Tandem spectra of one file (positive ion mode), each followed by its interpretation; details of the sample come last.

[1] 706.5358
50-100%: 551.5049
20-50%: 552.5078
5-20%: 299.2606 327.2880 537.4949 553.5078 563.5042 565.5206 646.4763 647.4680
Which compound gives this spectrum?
Likely the lipid PE 33:0 (C38H76NO8P, [M+H]+). Estimated probability 0.74. Retention time: 9.9 min.
Peak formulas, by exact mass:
299.2606: C21H33N+•
327.2880: C20H39O3+
551.5049: C35H67O4+
563.5042: C36H67O4+
565.5206: C36H69O4+

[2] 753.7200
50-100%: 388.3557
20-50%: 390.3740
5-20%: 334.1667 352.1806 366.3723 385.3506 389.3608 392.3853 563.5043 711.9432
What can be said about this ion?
Ion formula probably C48H94N2NaO2+. This ion alone may not settle the call. Estimated probability 0.77. Retention time: 9.7 min.
Peak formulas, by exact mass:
366.3723: C24H48NO+
390.3740: C26H48NO+
392.3853: C24H51NNaO+

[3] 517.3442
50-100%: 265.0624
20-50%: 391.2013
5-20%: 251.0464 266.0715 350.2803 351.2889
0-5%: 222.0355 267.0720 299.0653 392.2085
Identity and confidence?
Ion formula probably C31H50O4P+. A better scan would help confirm this. Estimated probability 0.73. Retention time: 10.0 min.
Peak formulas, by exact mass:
251.0464: C12H12O4P+
265.0624: C13H14O4P+
391.2013: C22H32O4P+
Candidates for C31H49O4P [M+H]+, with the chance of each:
CC(C)OP(=O)(Oc1ccc(C(C)(C)C)cc1C(C)(C)C)Oc1ccc(C(C)(C)C)cc1C(C)(C)C (in silico) 9%
CCCOP(=O)(Oc1ccc(C(C)(C)C)cc1C(C)(C)C)Oc1ccc(C(C)(C)C)cc1C(C)(C)C (in silico) 4%
not listed 87%

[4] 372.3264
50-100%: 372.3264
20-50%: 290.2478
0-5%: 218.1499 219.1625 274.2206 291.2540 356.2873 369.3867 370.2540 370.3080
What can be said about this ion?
Candidate ion formulas, none certain: C25H42NO+ (score 0.53, explains 35%). If right, neutral C25H41NO, [M+H]+. Retention time: 10.1 min.

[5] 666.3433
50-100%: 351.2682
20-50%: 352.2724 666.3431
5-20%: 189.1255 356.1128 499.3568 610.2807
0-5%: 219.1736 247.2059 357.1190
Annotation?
Candidate ion formulas, none certain: C29H52N3O14+ (score 0.28, explains 90%). Retention time: 9.9 min.

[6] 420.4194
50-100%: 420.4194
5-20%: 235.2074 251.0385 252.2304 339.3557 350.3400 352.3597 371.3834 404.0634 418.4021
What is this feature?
Ion formula probably C28H54NO+. A better scan would help confirm this. Retention time: 10.4 min.

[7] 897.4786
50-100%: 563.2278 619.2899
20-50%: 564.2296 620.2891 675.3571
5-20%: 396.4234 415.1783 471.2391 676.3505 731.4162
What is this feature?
Ion formula probably C53H69O12+. Estimated probability 0.57. Retention time: 10.8 min.
Peak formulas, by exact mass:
471.2391: C27H35O7+
563.2278: C32H35O9+
619.2899: C36H43O9+
731.4162: C44H59O9+
Candidates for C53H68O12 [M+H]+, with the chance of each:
CC(C)(C)c1cc(CCC(=O)OCC(COC(=O)CCc2ccc(O)cc2)(COC(=O)CCc2ccc(O)cc2)COC(=O)CCc2cc(C(C)(C)C)c(O)c(C(C)(C)C)c2)ccc1O (in silico) 14%
not listed 86%

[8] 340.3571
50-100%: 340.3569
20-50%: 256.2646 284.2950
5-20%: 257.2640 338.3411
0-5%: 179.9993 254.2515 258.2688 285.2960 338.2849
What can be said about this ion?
Ion formula probably C22H46NO+. The call may need more than this one scan. Retention time: 9.4 min.

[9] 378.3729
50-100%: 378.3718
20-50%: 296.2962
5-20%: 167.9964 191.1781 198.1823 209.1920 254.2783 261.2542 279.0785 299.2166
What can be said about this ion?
Ion formula probably C25H48NO+. Retention time: 9.5 min.

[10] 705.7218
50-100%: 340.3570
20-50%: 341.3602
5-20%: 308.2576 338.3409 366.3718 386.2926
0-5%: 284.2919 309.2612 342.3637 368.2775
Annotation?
Ion formula probably C46H93N2O2+. Estimated probability 0.82. Retention time: 9.7 min.
Peak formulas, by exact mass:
308.2576: C19H34NO2+
338.3409: C22H44NO+
340.3570: C22H46NO+
366.3718: C24H48NO+
Candidates, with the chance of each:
CCCCCCCCCCCCCCCCCCCCCC(=O)NC(C)[N+](C)(C)C(=O)CCCCCCCCCCCCCCCCCCC as [M]+ (in silico) 12%
N-[1-(docosanoylamino)ethyl]docosanamide, CCCCCCCCCCCCCCCCCCCCCC(=O)NC(C)NC(=O)CCCCCCCCCCCCCCCCCCCCC as [M+H]+ 10%
not listed 78%

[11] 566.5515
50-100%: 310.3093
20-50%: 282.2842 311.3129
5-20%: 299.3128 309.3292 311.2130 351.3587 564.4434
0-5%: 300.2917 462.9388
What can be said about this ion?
Tentatively the lipid Cer 36:1;O2 (C36H71NO3, [M+H]+). A better scan would help confirm this. Estimated probability 0.53. Retention time: 10.7 min.
Peak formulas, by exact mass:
310.3093: C20H40NO+

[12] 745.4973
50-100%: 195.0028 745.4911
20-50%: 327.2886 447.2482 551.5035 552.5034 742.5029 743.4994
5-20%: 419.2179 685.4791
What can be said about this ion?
Candidate ion formulas, none certain: C38H75NaO10P+ (score 0.28, explains 72%). Retention time: 9.4 min.

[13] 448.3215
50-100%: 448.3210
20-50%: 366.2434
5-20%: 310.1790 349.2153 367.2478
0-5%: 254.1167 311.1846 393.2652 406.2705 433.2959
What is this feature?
Candidate ion formulas, none certain: C30H42NO2+ (score 0.64, explains 64%). Under C30H42NO2+: assigned ions: 366.2434 C24H32NO2+, 349.2153 C24H29O2+, 310.1790 C20H24NO2+, 254.1167 C16H16NO2+. Retention time: 10.8 min.

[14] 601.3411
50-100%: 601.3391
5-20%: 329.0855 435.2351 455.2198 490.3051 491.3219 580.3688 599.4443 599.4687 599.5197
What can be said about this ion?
Ion formula probably C36H51NaO4P+. This ion alone may not settle the call. Retention time: 10.5 min.

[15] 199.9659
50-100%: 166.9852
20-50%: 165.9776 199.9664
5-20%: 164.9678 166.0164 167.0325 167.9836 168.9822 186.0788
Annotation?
C7H6NS3+; most likely C7H5NS3 as [M+H]+. No structure assigned. A better scan would help confirm this. Estimated probability 0.79. Retention time: 9.6 min.
Peak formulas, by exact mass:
165.9776: C7H4NS2+
166.9852: C7H5NS2+•
199.9664: precursor
Candidates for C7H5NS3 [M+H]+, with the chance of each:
2-(disulfanyl)-1,3-benzothiazole, SSc1nc2ccccc2s1 21%
not listed 79%

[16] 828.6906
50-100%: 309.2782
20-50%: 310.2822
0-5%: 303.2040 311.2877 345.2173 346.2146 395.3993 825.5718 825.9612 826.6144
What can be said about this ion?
Tentatively CCCCCCCCC=CCCCCCCCC(=O)OCCOCCOCCOCCOCCOCCOC(=O)CCCCCCCC=CCCCCCCCC or a related isomer (C48H90O9, [M+NH4]+). Likely class: Glycerolipids. Estimated probability 0.65. Retention time: 10.6 min.
Peak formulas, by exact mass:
309.2782: C20H37O2+
Candidates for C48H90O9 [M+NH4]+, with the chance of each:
CCCCCCCCC=CCCCCCCCC(=O)OCCOCCOCCOCCOCCOCCOC(=O)CCCCCCCC=CCCCCCCCC 65%
not listed 35%

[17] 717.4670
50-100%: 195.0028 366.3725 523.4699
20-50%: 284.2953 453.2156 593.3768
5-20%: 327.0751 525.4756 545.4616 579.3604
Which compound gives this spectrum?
Ion formula probably C36H71NaO10P+. Retention time: 9.6 min.
Peak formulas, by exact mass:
195.0028: C3H9NaO6P+
579.3604: C27H57NaO9P+
593.3768: C28H59NaO9P+

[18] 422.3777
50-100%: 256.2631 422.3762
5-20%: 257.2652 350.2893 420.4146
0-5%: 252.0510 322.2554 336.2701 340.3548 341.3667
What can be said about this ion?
Ion formula probably C30H48N+. A better scan would help confirm this. Retention time: 10.6 min.

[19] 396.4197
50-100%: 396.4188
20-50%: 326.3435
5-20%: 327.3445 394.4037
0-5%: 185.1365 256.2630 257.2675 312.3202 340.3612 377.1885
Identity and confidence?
Ion formula probably C26H54NO+. A better scan would help confirm this. Retention time: 10.7 min.

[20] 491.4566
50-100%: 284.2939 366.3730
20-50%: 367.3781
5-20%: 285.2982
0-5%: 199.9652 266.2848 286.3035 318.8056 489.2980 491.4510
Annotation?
Ion formula probably C31H59N2O2+. This ion alone may not settle the call. Estimated probability 0.66. Retention time: 10.6 min.
Peak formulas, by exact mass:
284.2939: C18H38NO+
366.3730: C24H48NO+
491.4510: precursor

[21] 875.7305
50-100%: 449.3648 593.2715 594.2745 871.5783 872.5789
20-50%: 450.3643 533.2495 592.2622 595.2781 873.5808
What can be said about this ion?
Ion formula probably C52H100NaO8+. This ion alone may not settle the call. Much of the strong signal is not assigned to this ion. Retention time: 10.1 min.

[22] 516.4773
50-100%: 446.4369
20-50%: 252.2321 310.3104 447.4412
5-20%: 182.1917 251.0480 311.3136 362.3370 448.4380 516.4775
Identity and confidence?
Ion formula probably C34H62NO2+. A better scan would help confirm this. Estimated probability 0.79. Retention time: 10.2 min.
Peak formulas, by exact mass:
252.2321: C16H30NO+
310.3104: C20H40NO+
446.4369: C30H56NO+
516.4775: precursor

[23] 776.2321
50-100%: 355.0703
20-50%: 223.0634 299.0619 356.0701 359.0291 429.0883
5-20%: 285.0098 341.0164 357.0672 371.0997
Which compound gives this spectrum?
Likely siloxane background ion. Estimated probability 0.95. Retention time: 10.0 min.

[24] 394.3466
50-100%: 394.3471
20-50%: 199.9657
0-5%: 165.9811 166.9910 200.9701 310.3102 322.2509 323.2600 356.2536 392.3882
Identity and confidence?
Ion formula probably C28H44N+. A better scan would help confirm this. Retention time: 10.0 min.

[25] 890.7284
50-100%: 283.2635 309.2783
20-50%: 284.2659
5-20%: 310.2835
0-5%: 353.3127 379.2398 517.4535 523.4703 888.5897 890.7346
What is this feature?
Ion formula probably C50H100NO11+. Estimated probability 0.71. Retention time: 10.0 min.
Peak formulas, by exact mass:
283.2635: C18H35O2+
309.2783: C20H37O2+
523.4703: C33H63O4+
890.7346: precursor
Candidates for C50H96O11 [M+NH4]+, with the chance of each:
CCCCCCCCC=CCCCCCCCC(=O)OCCOCCOCCOCCOCCOCCOCCOCCOC(=O)CCCCCCCCCCCCCCC (in silico) 20%
not listed 80%

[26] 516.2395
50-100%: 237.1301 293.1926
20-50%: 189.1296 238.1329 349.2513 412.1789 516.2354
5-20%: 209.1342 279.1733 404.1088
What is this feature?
Unknown. Retention time: 9.5 min.

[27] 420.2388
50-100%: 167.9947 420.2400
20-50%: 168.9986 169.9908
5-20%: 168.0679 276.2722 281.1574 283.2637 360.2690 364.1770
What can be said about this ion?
Ion formula probably C24H38NOS2+. A better scan would help confirm this. Retention time: 10.0 min.

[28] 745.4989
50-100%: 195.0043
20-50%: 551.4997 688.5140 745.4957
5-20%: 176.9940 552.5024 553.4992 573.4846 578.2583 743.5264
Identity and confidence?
C38H75NaO10P+; most likely C38H75O10P as [M+Na]+. No structure assigned. Estimated probability 0.93. Retention time: 10.6 min.
Peak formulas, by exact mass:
551.4997: C33H68NaO4+
745.4957: precursor

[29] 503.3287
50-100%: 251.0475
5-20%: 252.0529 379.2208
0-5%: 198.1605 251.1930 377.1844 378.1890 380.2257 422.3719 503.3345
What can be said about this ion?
Ion formula probably C30H48O4P+. Estimated probability 0.76. Retention time: 9.4 min.
Peak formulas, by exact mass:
251.0475: C12H12O4P+
Candidates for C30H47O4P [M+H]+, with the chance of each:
bis(4-nonylphenyl) hydrogen phosphate, CCCCCCCCCc1ccc(OP(=O)(O)Oc2ccc(CCCCCCCCC)cc2)cc1 38%
dinonyl (2-phenylphenyl) phosphate, CCCCCCCCCOP(=O)(OCCCCCCCCC)Oc1ccccc1-c1ccccc1 13%
2-heptylundecyl diphenyl phosphate, CCCCCCCCCC(CCCCCCC)COP(=O)(Oc1ccccc1)Oc1ccccc1 6%
not listed 43%

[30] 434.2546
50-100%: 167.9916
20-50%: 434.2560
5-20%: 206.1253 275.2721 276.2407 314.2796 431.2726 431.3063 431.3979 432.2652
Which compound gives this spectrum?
Ion formula probably C24H36NO6+. A better scan would help confirm this. Estimated probability 0.63. Retention time: 10.1 min.

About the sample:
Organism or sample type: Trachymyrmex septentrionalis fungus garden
Mass spectrometer: maXis
Material: fungus garden
Extract: dichloromethane/methanol
Method: C18 reversed phase, ESI, maXis Q-TOF
Title: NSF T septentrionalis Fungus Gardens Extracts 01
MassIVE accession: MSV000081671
